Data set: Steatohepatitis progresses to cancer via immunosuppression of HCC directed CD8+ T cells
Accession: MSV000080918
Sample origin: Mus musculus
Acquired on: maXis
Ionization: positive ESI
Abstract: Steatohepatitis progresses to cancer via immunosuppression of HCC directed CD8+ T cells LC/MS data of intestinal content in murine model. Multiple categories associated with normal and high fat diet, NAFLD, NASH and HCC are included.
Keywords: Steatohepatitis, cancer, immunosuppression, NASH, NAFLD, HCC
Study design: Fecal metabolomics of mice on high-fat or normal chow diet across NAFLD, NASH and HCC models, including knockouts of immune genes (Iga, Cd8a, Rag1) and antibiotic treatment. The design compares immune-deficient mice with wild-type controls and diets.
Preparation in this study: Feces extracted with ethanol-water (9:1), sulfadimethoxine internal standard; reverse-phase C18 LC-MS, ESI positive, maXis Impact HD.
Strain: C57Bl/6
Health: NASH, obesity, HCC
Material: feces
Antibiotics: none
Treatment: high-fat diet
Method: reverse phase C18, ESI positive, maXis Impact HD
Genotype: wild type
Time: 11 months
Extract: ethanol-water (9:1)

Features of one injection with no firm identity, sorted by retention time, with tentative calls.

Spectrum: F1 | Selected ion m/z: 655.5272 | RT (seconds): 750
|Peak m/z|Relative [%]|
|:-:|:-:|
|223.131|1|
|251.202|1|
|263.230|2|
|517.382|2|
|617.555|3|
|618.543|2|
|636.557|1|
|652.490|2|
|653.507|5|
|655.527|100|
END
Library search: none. Formula: undetermined.

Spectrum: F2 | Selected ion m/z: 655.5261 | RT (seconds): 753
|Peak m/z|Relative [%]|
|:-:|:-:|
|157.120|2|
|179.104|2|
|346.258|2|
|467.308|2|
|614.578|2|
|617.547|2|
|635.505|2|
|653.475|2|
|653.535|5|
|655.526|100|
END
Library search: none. Formula: undetermined.

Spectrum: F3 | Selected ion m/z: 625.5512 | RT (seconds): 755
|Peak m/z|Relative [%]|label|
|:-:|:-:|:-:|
|115.085|12|C5H11N2O+|
|133.099|5||
|365.313|23|C22H41N2O2+|
|366.295|11||
|383.321|16||
|384.337|7||
|401.334|10|C22H45N2O4+|
|609.495|6||
|623.488|6||
|625.552|100|C37H73N2O5+ precursor|
END
[M+H]+ of C37H72N2O5; a weak lead is NAOrn 15:0/17:0, CCCCCCCCCCCCCCC(=O)OC(CCCCCCCC)CCCCCCCC(=O)NC(CCCN)C(=O)O or something close to it. Likely class: Carboxylic acids and derivatives.
Chance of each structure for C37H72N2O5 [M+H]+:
  Ornithine-containing lipid, CC(C)CCCCCCCCCCCC(=O)OC(CCCCCCCCCCCC(C)C)CC(=O)NC(CCCN)C(=O)O (0.22)
  NAOrn 15:0/17:0, CCCCCCCCCCCCCCC(=O)OC(CCCCCCCC)CCCCCCCC(=O)NC(CCCN)C(=O)O (0.04)
  none of these (0.74)

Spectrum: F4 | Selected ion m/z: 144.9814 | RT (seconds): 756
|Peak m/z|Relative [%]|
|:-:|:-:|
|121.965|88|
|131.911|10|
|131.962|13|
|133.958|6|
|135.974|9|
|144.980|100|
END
Reads as inorganic or metal-containing ion.

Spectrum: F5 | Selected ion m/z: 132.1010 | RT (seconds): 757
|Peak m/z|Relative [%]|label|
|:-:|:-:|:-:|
|86.097|72|C5H12N+ (CH2O2 lost)|
|87.099|7||
|97.002|8||
|109.021|9||
|111.021|7||
|115.965|6||
|121.968|4||
|124.969|8||
|132.102|100|C6H14NO2+ precursor|
END
[M+H]+ of C6H13NO2; a weak lead is Leucine, CC(C)CC(N)C(=O)O or something close to it.
Chance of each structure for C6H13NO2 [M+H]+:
  Leucine, CC(C)CC(N)C(=O)O (0.50)
  Isoleucine, CCC(C)C(N)C(=O)O (0.07)
  none of these (0.43)

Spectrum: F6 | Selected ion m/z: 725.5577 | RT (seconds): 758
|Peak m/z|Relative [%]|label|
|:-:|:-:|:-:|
|184.073|84|C5H15NO4P+|
|361.271|11||
|542.491|41|C36H64NO2+|
|585.481|14||
|666.484|34|C38H69NO6P+ (C3H9N lost)|
|667.483|18|C37H68N2O6P+ (C4H10 lost)|
|685.441|15||
|722.554|17||
|723.554|13||
|725.555|100|C41H78N2O6P+ precursor|
END
Ion C41H78N2O6P+, likely [M+H]+ of C41H77N2O6P; structure open.

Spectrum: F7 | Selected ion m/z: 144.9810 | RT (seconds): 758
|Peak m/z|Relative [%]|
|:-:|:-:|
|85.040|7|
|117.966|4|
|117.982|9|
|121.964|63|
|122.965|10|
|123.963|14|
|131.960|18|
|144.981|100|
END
Reads as inorganic or metal-containing ion.

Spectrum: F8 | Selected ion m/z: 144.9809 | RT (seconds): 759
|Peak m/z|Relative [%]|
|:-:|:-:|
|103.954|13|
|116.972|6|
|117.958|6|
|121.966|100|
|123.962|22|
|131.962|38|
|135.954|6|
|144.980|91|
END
Reads as inorganic or metal-containing ion.

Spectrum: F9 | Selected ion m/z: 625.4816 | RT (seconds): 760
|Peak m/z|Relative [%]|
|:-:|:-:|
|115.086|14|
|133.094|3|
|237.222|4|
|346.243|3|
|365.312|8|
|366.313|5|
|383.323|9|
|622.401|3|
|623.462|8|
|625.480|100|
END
Tentative composition C38H66NaO5+. This ion alone may not settle the call.

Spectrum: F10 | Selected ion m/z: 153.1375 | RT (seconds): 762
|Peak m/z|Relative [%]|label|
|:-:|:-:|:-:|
|83.060|7|C4H7N2+ (C5H10 lost)|
|131.949|5||
|153.137|100|C9H17N2+ precursor|
END
Tentative composition C9H17N2+. A better scan would help confirm this.

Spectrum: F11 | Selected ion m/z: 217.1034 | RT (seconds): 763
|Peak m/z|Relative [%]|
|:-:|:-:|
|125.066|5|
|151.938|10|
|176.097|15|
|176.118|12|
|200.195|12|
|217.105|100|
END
Reads as inorganic or metal-containing ion. A better scan would help confirm this.

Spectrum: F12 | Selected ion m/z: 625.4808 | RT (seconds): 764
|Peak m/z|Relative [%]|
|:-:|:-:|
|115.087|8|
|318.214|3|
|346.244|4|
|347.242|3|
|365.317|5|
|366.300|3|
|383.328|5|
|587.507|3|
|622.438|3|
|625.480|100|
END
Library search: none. Formula: undetermined. By mass alone: 115.087 C5H11N2O+.

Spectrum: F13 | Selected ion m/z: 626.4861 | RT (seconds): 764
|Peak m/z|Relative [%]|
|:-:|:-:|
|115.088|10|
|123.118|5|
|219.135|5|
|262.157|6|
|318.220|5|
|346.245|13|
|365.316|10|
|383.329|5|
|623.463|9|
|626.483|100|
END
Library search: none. Formula: undetermined.

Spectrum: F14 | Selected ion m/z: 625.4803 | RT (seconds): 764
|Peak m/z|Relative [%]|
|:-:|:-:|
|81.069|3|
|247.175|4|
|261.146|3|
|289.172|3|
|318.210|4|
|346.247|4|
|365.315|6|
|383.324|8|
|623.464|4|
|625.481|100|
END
Tentative composition C38H66NaO5+. This ion alone may not settle the call.

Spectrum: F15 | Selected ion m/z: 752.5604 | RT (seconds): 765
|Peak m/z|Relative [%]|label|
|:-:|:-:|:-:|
|146.980|11||
|184.072|36|C5H15NO4P+|
|361.273|100|C23H37O3+|
|362.276|26||
|388.255|17||
|392.294|11||
|484.284|11|C25H43NO6P+|
|611.539|11|C41H71O3+|
|749.540|27||
|750.531|13||
END
Tentative composition C43H79NO7P+. Likely class: Glycerophospholipids.
